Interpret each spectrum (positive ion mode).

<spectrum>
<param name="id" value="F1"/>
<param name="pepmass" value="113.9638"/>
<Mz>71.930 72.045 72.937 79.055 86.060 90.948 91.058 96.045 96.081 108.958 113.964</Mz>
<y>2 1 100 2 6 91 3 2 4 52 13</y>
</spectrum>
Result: Probably not a sample metabolite as such: iron adduct ion, FeC2H4NO+. Observed at 3.3 min.

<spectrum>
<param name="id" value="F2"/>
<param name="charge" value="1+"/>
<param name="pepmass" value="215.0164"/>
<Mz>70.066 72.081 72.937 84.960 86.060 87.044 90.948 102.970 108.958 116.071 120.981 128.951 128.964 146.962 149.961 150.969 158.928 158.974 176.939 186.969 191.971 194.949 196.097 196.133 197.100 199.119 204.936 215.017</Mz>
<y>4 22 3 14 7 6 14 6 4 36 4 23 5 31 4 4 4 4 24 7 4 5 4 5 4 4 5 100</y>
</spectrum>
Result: Reads as inorganic or metal-containing ion. Observed at 3.2 min.

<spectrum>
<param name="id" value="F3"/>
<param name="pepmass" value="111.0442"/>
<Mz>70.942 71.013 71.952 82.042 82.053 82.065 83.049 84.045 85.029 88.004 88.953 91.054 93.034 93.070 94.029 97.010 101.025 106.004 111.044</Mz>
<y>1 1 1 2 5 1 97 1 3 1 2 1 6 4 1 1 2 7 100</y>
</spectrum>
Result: Ion C6H7O2+, likely [M+H]+ of C6H6O2; structure open. Observed at 3.1 min.
Fragment ions: 83.049 C5H7O+ (loss of CO); 93.034 C6H5O+ (loss of H2O); 111.044 C6H7O2+ precursor
Structure candidates for C6H6O2 [M+H]+, most likely first: 9% Hydroquinone, Oc1ccc(O)cc1; 6% Resorcinol, Oc1cccc(O)c1; 6% Catechol, Oc1ccccc1O; 4% 5-Methylfurfural, Cc1ccc(C=O)o1; 75% not listed

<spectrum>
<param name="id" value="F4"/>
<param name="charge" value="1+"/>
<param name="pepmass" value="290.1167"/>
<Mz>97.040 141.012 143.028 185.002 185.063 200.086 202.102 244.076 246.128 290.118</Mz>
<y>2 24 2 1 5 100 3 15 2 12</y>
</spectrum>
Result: Neutral losses: C2H6O to 244.076. Tentative formulas, best first: C11H20N3O4S+ (96% of fragment height). Top candidate: [M+H]+ of C11H19N3O4S. Assuming C11H20N3O4S+: peaks explained: 244.076 C9H14N3O3S+, 200.086 C8H14N3OS+, 185.063 C9H13O2S+, 141.012 C5H5N2OS+. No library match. Observed at 3.6 min.

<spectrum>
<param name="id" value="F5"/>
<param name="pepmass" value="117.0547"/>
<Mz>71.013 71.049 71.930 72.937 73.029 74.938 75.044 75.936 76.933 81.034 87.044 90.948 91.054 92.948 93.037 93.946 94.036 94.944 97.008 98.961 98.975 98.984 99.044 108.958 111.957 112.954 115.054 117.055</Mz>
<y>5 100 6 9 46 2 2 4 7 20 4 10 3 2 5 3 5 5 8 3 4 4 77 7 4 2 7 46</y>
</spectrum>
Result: Ion C5H9O3+, likely [M+H]+ of C5H8O3; structure open. Observed at 3.1 min.
Fragment ions: 71.013 C3H3O2+ (loss of C2H6O); 71.049 C4H7O+ (loss of CH2O2); 73.029 C3H5O2+ (loss of C2H4O); 81.034 C5H5O+ (loss of 2 H2O); 99.044 C5H7O2+ (loss of H2O); 117.055 C5H9O3+ precursor

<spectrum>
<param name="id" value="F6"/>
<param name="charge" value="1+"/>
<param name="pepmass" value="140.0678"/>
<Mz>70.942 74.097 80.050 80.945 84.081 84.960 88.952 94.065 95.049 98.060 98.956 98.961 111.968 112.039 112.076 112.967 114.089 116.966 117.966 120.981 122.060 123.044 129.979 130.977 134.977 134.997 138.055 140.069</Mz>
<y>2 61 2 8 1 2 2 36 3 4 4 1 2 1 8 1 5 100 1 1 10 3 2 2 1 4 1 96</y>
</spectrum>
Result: Reads as inorganic or metal-containing ion. A better scan would help confirm this. Observed at 3.7 min.

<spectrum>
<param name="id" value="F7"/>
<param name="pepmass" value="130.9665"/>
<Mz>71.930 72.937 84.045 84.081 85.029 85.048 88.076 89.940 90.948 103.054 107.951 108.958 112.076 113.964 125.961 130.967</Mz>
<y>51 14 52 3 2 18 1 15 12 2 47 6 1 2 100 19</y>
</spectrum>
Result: Probably not a sample metabolite as such: iron adduct ion, FeC2H5NO2+. Observed at 3.1 min.

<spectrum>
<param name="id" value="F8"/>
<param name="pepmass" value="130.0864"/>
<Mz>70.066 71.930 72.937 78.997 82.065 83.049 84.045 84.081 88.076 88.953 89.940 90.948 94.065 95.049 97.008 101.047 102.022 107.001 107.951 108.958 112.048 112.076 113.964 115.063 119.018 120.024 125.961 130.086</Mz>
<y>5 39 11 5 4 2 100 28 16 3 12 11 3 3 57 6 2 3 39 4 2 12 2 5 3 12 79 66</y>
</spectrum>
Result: Ion C6H12NO2+, likely [M+H]+ of C6H11NO2; structure open. Much of the strong signal is not assigned to this ion. Observed at 3.0 min.

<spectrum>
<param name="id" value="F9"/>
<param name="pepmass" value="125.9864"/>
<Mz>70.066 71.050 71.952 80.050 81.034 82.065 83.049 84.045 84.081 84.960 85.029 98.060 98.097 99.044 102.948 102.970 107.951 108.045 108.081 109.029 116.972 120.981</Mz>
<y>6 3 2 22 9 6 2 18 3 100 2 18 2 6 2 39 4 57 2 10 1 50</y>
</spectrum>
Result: Probably not a sample metabolite as such: calcium adduct ion, CaC3H4NO2+. Observed at 3.5 min.

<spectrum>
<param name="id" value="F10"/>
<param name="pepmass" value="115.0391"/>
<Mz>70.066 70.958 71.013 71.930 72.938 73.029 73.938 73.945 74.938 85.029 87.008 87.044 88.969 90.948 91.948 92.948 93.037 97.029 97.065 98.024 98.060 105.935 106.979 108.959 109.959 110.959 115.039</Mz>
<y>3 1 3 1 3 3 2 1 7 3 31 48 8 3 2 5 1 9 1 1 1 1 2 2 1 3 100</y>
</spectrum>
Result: Ion C5H7O3+, likely [M+H]+ of C5H6O3; structure open. A better scan would help confirm this. Observed at 3.1 min.
Fragment ions: 71.013 C3H3O2+ (loss of C2H4O); 73.029 C3H5O2+ (loss of C2H2O); 85.029 C4H5O2+ (loss of CH2O); 87.008 C3H3O3+ (loss of C2H4); 87.044 C4H7O2+ (loss of CO); 97.029 C5H5O2+ (loss of H2O); 115.039 C5H7O3+ precursor
Structure candidates for C5H6O3 [M+H]+, most likely first: 8% 4-hydroxy-2,3-dihydropyran-6-one, O=C1C=C(O)CCO1; 4% 2,3-dihydro-1,4-dioxepin-5-one, O=C1C=COCCO1; 4% CC1=C(O)C(=O)CO1; 84% not listed

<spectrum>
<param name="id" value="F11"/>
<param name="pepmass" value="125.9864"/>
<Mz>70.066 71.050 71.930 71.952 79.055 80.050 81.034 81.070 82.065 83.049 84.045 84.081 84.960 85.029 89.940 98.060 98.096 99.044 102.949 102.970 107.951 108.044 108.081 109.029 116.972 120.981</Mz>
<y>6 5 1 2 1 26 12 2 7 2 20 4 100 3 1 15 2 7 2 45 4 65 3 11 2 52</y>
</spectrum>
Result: Probably not a sample metabolite as such: calcium adduct ion, CaC3H4NO2+. Observed at 3.2 min.

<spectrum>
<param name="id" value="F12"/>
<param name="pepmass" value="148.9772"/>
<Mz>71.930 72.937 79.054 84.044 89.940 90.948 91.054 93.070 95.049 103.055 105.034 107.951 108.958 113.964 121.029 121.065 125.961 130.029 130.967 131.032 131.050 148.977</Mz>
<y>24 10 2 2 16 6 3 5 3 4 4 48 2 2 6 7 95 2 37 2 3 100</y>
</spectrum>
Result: Probably not a sample metabolite as such: iron adduct ion, FeC2H7NO3+. Observed at 3.2 min.

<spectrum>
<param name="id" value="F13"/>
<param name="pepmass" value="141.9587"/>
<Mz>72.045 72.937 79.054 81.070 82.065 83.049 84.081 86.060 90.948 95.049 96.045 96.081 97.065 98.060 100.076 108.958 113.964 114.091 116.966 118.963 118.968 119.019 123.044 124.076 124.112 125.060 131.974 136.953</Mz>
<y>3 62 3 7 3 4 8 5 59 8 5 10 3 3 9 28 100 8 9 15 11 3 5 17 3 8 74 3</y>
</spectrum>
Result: Reads as inorganic or metal-containing ion. Observed at 3.1 min.

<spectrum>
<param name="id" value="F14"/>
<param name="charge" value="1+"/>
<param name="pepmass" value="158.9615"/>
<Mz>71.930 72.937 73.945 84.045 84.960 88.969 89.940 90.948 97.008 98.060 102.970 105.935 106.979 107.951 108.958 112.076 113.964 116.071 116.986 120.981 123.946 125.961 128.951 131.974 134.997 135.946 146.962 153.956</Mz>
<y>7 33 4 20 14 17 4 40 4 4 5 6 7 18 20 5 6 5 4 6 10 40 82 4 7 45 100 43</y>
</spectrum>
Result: Reads as inorganic or metal-containing ion. Observed at 3.2 min.

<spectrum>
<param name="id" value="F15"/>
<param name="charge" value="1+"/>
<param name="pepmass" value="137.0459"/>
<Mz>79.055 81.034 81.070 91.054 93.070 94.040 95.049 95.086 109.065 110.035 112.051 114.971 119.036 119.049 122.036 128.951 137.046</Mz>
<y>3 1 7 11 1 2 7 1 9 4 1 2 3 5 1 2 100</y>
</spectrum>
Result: The ion is C5H5N4O+. Observed at 3.6 min.

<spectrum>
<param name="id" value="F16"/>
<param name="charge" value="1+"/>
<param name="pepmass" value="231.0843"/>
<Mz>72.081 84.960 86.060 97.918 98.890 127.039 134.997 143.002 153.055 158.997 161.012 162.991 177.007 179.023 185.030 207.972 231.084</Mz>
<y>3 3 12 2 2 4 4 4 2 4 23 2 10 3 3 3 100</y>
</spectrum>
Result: Tentative composition C8H16NaO6+. Another ion of the same compound would help confirm this. Observed at 3.0 min.

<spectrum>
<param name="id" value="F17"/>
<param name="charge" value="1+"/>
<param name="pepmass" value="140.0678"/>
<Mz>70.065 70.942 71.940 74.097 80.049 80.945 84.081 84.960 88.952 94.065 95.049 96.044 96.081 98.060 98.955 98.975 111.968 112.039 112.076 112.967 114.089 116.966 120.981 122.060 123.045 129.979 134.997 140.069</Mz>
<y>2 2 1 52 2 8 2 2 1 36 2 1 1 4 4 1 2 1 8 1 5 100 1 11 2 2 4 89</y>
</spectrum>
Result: Reads as inorganic or metal-containing ion. A better scan would help confirm this. Observed at 3.2 min.

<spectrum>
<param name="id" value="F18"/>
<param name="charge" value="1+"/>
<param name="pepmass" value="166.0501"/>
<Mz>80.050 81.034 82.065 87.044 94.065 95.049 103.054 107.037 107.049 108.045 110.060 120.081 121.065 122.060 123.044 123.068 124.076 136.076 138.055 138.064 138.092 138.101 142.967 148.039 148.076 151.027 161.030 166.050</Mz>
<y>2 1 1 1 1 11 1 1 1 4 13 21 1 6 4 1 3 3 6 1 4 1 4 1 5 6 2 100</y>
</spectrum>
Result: Ion C8H8NO3+, likely [M+H]+ of C8H7NO3; structure open. Observed at 3.1 min.
Fragment ions: 80.050 C5H6N+ (loss of C3H2O3); 94.065 C6H8N+ (loss of C2O3); 95.049 C6H7O+ (loss of C2HNO2); 108.045 C6H6NO+ (loss of C2H2O2); 110.060 C6H8NO+ (loss of C2O2); 122.060 C7H8NO+ (loss of CO2); 123.044 C7H7O2+ (loss of HNCO); 138.055 C7H8NO2+ (loss of CO); 151.027 C7H5NO3+•; 166.050 C8H8NO3+ precursor
Structure candidates for C8H7NO3 [M+H]+, most likely first: 45% Coixol, COc1ccc2nc(O)oc2c1; 11% 5-methoxy-3H-1,3-benzoxazol-2-one, COc1ccc2oc(=O)[nH]c2c1; 44% not listed

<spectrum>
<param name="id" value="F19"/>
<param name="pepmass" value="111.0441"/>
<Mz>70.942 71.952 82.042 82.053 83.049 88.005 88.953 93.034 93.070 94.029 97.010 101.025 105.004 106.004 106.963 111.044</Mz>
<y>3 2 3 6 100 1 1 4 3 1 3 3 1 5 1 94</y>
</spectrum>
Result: Ion C6H7O2+, likely [M+H]+ of C6H6O2; structure open. Observed at 3.6 min.
Fragment ions: 83.049 C5H7O+ (loss of CO); 93.034 C6H5O+ (loss of H2O); 111.044 C6H7O2+ precursor
Structure candidates for C6H6O2 [M+H]+, most likely first: 9% Hydroquinone, Oc1ccc(O)cc1; 6% Resorcinol, Oc1cccc(O)c1; 6% Catechol, Oc1ccccc1O; 4% 5-Methylfurfural, Cc1ccc(C=O)o1; 75% not listed

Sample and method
Source given for the study: Solanum lycopersicum
MS platform: Q Exactive
Material: soil
Extract: methanol-water (1:1)
Method: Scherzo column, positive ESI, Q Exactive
Study: Tomato Endophyte Positive Mode
